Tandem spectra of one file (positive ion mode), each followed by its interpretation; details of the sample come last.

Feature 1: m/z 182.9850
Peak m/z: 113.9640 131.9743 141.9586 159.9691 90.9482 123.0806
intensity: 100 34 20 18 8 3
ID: Reads as inorganic or metal-containing ion. Estimated probability 0.80. Eluted at 31 s.

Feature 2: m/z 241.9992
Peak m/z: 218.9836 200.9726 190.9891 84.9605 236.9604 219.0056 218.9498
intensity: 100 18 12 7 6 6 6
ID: Reads as inorganic or metal-containing ion. Estimated probability 0.80. Eluted at 33 s.

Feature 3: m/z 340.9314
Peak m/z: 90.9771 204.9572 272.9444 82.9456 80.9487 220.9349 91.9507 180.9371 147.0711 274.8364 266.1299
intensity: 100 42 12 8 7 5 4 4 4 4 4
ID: Reads as inorganic or metal-containing ion. Estimated probability 0.80. Eluted at 34 s.

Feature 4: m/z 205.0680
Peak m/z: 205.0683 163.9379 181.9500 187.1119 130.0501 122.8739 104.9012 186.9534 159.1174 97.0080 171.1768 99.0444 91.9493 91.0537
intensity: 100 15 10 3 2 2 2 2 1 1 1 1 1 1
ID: Best ion formula, uncertain: C6H14NaO6+. Another ion of the same compound would help confirm this. Eluted at 36 s.

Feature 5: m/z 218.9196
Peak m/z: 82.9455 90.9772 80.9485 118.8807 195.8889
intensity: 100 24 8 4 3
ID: Best ion formula, uncertain: C3HCl2F3NaO2+. Estimated probability 0.58. Eluted at 42 s.
Chance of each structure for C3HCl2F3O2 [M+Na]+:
- dichloromethyl 2,2,2-trifluoroacetate, O=C(OC(Cl)Cl)C(F)(F)F (36%)
- none of these (64%)

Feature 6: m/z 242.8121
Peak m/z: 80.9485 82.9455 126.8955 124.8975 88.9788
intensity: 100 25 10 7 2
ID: Reads as inorganic or metal-containing ion. Estimated probability 0.80. Eluted at 44 s.

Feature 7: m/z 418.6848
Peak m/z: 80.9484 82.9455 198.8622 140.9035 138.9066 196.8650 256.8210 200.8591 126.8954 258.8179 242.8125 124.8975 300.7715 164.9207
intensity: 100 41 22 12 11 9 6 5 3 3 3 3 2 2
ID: Reads as inorganic or metal-containing ion. Estimated probability 0.80. Eluted at 45 s.

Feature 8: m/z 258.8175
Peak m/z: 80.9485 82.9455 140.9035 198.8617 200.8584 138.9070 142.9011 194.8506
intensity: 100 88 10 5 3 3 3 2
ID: Reads as inorganic or metal-containing ion. Estimated probability 0.80. Eluted at 47 s.

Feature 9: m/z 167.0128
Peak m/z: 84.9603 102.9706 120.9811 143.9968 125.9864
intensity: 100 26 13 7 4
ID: Reads as inorganic or metal-containing ion. Estimated probability 0.80. Eluted at 55 s.

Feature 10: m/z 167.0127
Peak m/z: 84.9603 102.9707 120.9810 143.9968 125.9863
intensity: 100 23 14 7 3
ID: Reads as inorganic or metal-containing ion. Estimated probability 0.80. Eluted at 92 s.

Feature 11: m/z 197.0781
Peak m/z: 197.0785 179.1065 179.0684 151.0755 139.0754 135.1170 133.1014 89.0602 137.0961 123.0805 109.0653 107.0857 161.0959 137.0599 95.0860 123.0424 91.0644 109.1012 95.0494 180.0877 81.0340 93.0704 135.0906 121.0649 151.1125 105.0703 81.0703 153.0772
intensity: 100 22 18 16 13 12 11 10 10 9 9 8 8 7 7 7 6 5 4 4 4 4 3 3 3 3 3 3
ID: Likely formula C8H14O4 ([M+Na]+, ion C8H14NaO4+). Estimated probability 0.76. Eluted at 110 s.

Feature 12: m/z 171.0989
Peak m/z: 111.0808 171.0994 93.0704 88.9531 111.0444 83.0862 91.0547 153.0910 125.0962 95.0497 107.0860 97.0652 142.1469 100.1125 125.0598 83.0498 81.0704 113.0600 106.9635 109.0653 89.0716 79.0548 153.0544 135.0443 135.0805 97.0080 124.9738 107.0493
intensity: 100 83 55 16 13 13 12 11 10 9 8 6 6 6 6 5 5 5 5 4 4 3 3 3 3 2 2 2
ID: Candidate ion formulas, none certain: C7H16NaO3+ (58% of fragment height). By mass alone: 111.0444 C6H7O2+, 97.0652 C6H9O+, 95.0497 C6H7O+. Eluted at 113 s.

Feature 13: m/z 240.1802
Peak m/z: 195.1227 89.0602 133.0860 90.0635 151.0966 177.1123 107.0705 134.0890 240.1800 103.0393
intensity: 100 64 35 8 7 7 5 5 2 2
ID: Likely 3,6,9,12-Tetraoxatetradecan-1-ol, CCOCCOCCOCCOCCO (C10H22O5, [M+NH4]+). Estimated probability 0.73. Eluted at 121 s.
Chance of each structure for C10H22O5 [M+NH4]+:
- 3,6,9,12-Tetraoxatetradecan-1-ol, CCOCCOCCOCCOCCO (73%)
- none of these (27%)

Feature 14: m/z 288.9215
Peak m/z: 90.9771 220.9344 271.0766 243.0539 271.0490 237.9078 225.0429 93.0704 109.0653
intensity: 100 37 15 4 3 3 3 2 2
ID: Reads as inorganic or metal-containing ion. This scan alone may not settle the call. Estimated probability 0.78. Eluted at 141 s.

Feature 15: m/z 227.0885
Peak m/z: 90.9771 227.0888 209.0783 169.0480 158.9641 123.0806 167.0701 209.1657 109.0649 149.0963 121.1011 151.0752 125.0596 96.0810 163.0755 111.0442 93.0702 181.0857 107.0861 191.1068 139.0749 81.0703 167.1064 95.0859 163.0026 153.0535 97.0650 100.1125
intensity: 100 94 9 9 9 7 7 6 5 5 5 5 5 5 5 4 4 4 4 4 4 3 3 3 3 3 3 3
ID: Best ion formula, uncertain: C9H16NaO5+. Eluted at 142 s.

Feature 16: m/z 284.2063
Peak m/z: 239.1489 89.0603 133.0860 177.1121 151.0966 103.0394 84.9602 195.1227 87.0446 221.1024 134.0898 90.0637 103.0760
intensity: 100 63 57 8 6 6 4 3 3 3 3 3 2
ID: Tentatively 3,6,9,12,15-Pentaoxaheptadecan-1-ol, CCOCCOCCOCCOCCOCCO (C12H26O6, [M+NH4]+). Class: Organooxygen compounds. Estimated probability 0.54. Eluted at 158 s.
Chance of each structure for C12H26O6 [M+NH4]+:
- 3,6,9,12,15-Pentaoxaheptadecan-1-ol, CCOCCOCCOCCOCCOCCO (54%)
- none of these (46%)

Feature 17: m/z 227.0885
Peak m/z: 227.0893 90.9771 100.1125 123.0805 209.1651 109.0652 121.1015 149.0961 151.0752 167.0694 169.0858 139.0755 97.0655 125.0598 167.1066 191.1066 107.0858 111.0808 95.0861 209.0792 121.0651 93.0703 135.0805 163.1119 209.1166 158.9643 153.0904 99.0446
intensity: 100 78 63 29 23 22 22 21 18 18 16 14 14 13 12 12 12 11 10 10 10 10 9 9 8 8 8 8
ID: Best ion formula, uncertain: C9H16NaO5+. This spectrum alone may not be enough to confirm it. Eluted at 172 s.

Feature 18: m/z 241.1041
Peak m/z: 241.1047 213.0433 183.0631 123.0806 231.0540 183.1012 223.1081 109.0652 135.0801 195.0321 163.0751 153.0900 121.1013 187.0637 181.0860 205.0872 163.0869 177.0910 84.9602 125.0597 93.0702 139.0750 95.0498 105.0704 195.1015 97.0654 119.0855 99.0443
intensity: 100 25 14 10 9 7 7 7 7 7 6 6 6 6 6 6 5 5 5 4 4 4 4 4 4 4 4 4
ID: By mass alone: 105.0704 C8H9+, 99.0443 C5H7O2+, 97.0654 C6H9O+. Eluted at 174 s.

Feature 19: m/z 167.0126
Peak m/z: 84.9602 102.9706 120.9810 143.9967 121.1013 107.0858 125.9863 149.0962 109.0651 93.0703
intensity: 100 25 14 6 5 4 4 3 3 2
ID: Reads as inorganic or metal-containing ion. Estimated probability 0.80. Eluted at 176 s.

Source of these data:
Instrument: Q Exactive
Run type: blank
Method: IODA acquisition, positive mode
Study: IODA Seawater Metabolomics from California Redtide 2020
